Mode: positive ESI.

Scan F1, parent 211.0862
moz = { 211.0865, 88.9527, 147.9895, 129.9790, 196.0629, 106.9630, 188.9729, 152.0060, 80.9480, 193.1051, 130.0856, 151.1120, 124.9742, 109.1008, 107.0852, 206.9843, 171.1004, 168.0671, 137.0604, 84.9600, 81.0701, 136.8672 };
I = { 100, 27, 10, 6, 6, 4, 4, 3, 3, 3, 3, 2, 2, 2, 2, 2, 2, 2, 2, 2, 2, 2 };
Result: By mass alone: 137.0604 C8H9O2+, 109.1008 C8H13+, 107.0852 C8H11+. Formula: undetermined. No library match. Retention 8.2 min.

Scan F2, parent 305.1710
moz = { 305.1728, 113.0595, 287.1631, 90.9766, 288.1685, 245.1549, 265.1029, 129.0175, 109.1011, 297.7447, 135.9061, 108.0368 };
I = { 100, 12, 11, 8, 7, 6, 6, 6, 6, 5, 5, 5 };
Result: Ion formula probably C16H26NaO4+. A better scan would help confirm this. Confidence 0.69. Retention 8.5 min.

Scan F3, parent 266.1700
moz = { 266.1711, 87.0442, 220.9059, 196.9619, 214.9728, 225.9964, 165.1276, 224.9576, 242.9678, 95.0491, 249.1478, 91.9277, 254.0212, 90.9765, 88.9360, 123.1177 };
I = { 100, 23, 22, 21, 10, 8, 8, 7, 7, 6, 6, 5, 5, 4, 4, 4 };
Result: By mass alone: 87.0442 C4H7O2+. Formula: undetermined. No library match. Retention 8.3 min.

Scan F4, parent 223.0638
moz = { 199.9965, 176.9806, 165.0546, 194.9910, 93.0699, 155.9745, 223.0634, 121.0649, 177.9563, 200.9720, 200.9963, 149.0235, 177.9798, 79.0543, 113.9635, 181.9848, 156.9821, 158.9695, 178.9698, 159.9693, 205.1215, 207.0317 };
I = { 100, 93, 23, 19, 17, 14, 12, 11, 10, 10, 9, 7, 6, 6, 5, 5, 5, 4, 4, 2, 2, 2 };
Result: By mass alone: 121.0649 C8H9O+, 93.0699 C7H9+, 79.0543 C6H7+. Formula: undetermined. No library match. Retention 8.1 min.

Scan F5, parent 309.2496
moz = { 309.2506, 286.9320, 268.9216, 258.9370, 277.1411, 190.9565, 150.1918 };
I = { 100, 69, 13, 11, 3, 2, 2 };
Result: The ion is C16H34N2NaO2+. This ion alone may not settle the call. Retention 8.2 min.

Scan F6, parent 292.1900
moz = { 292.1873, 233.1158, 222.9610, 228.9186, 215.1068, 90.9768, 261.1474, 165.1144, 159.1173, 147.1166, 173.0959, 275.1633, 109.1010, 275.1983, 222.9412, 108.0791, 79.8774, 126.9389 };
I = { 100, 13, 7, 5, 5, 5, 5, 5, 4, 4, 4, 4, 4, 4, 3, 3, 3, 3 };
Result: Precursor loses NH3 to 275.1633, CH5N to 261.1474, C3H9N to 233.1158. By mass alone: 159.1173 C12H15+, 147.1166 C11H15+, 109.1010 C8H13+. Formula: undetermined. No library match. Retention 8.3 min.

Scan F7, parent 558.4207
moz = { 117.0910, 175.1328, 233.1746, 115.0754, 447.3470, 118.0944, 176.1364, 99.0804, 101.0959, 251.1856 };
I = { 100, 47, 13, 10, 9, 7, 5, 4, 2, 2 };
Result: Tentatively PPG (9), CC(O)COC(C)COC(C)COC(C)COC(C)COC(C)COC(C)COC(C)COC(C)CO (C27H56O10, [M+NH4]+). Class: Organooxygen compounds. Confidence 0.67. Retention 8.3 min.
Possible structures for C27H56O10 [M+NH4]+ (probability): PPG (9), CC(O)COC(C)COC(C)COC(C)COC(C)COC(C)COC(C)COC(C)COC(C)CO, p=67% | something else, p=33%

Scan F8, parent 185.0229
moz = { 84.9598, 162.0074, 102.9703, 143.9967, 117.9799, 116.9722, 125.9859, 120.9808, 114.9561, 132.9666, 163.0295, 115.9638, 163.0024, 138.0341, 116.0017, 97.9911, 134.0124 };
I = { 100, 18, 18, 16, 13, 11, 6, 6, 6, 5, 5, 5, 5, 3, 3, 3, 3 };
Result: Likely calcium adduct ion: CaC5H9N2O3+. Confidence 0.93. Retention 8.1 min.

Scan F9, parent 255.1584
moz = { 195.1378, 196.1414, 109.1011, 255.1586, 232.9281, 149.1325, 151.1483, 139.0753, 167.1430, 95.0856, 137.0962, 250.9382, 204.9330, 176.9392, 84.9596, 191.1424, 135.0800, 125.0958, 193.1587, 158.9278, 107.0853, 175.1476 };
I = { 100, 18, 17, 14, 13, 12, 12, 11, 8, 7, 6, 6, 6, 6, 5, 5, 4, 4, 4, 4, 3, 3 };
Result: Precursor loses C2H4O2 to 195.1378, C6H10O4 to 109.1011. Ion C14H23O4+, likely [M+H]+ of C14H22O4; structure open. Confidence 0.89. Retention 8.5 min.

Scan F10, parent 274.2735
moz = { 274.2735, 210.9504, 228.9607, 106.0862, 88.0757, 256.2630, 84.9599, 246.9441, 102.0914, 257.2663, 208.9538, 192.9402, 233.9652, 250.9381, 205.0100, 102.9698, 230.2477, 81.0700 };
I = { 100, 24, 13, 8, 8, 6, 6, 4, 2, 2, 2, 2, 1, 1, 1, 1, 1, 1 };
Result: Precursor loses H2O to 256.2630. The ion is C16H36NO2+. Retention 8.4 min.

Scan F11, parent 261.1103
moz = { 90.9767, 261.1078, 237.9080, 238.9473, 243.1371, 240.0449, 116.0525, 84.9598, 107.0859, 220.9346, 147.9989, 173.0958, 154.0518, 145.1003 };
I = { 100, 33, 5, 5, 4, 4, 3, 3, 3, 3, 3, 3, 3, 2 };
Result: Likely inorganic or metal-containing ion. Confidence 0.80. Retention 8.2 min.

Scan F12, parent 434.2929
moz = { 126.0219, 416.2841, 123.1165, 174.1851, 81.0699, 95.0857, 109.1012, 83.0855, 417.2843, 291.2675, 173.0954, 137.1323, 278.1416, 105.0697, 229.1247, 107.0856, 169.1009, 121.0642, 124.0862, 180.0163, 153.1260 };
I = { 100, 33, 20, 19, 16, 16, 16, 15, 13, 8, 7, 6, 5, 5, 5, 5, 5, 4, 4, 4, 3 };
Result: Precursor loses H2O to 416.2841. Fragments: 416.2841 C22H42NO4S+, 126.0219 C2H8NO3S+, 123.1165 C9H15+. Tentatively the lipid FA 20:1;O amide of taurine (C22H43NO5S, [M+H]+). Confidence 0.74. Retention 8.1 min.

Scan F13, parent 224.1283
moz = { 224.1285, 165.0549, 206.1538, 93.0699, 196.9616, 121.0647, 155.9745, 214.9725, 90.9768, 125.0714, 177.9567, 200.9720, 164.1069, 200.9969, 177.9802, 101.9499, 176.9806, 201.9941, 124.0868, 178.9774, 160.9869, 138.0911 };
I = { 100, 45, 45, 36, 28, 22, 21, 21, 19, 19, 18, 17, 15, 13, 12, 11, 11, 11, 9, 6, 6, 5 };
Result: Precursor loses C3H9N to 165.0549, C2H4O2 to 164.1069. Ion formula probably C12H18NO3+. Retention 8.2 min.

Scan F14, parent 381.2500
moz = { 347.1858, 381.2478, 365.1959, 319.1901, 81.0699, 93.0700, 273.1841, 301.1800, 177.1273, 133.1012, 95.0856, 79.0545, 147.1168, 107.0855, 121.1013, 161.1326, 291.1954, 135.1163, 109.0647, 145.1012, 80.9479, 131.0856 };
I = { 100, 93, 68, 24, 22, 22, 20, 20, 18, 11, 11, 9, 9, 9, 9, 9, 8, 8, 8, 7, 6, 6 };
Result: By mass alone: 133.1012 C10H13+, 93.0700 C7H9+, 81.0699 C6H9+. Formula: undetermined. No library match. Retention 8.1 min.

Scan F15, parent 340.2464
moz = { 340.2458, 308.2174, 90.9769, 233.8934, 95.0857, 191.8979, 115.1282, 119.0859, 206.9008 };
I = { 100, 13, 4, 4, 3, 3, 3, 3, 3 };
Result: By mass alone: 119.0859 C9H11+, 95.0857 C7H11+. Formula: undetermined. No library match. Retention 8.2 min.

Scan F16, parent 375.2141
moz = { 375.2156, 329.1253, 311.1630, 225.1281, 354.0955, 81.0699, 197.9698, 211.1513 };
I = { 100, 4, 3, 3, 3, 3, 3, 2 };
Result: Ion formula probably C22H31O5+. A better scan would help confirm this. Retention 8.5 min.

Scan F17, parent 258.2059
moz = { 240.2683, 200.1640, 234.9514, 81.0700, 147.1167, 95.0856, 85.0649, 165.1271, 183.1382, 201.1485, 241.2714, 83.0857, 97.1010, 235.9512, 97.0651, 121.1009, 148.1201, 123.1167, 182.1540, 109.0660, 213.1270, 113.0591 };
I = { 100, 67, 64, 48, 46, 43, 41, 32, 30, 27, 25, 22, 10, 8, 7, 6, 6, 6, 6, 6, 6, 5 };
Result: Ion formula probably C14H28NO3+. Confidence 0.79. Retention 8.1 min.

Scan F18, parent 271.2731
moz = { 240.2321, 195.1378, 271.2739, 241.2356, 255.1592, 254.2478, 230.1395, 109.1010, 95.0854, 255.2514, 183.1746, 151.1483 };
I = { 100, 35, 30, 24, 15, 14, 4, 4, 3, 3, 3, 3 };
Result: Precursor loses NH3 to 254.2478, CH5N to 240.2321. Main product ions: 254.2478 C16H32NO+, 240.2321 C15H30NO+. Ion C16H35N2O+, likely [M+H]+ of C16H34N2O; structure open. Confidence 0.99. Retention 8.5 min.
Possible structures for C16H34N2O [M+H]+ (probability): N-[3-(methylamino)propyl]dodecanamide, CCCCCCCCCCCC(=O)NCCCNC, p=16% | N-(3-aminopropyl)-N-methyldodecanamide, CCCCCCCCCCCC(=O)N(C)CCCN, p=8% | something else, p=76%

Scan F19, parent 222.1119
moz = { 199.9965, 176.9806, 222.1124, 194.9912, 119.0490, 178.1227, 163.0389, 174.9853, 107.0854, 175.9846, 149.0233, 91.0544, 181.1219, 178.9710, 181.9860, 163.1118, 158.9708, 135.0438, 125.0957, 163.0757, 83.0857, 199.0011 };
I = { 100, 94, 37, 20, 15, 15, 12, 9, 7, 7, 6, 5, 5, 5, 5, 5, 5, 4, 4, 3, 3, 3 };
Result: Precursor loses CO2 to 178.1227, C3H9N to 163.0389. Ion formula probably C12H16NO3+. A better scan would help confirm this. Some main peaks are unassigned, so the spectrum may be mixed. Retention 8.2 min.

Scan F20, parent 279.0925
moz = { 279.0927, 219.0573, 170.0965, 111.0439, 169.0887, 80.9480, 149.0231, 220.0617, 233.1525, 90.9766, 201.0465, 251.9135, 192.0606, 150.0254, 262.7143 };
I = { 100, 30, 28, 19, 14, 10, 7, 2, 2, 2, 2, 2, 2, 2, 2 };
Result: Ion formula probably C18H16OP+. A better scan would help confirm this. Retention 8.5 min.

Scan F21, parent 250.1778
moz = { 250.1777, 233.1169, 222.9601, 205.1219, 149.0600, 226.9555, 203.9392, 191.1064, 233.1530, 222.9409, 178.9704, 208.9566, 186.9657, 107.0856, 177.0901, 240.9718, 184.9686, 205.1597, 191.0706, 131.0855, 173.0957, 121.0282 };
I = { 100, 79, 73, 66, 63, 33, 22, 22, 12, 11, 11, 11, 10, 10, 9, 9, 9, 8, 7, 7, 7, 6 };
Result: The ion is C13H25NNaO2+. This ion alone may not settle the call. Some main peaks are unassigned, so the spectrum may be mixed. Retention 8.1 min.

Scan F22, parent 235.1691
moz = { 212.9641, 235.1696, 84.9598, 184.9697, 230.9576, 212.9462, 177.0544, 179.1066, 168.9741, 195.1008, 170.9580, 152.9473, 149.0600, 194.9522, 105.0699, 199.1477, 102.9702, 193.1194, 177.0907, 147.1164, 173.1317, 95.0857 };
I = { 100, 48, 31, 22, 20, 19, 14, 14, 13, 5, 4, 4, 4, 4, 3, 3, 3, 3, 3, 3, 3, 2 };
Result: Precursor loses C4H8 to 179.1066. The ion is C15H23O2+. A better scan would help confirm this. Some main peaks are unassigned, so the spectrum may be mixed. Retention 8.4 min.

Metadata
Source given for the study: environmental samples
Mass spectrometer: Q Exactive
Preparation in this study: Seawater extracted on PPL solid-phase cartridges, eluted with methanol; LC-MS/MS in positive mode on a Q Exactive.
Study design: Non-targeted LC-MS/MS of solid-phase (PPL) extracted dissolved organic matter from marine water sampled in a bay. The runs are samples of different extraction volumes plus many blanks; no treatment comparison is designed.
Material: seawater dissolved organic matter
Extract: PPL solid-phase extraction
Method: positive mode
Study: Marine DOM Hawaii K-Bay Survey
Accession: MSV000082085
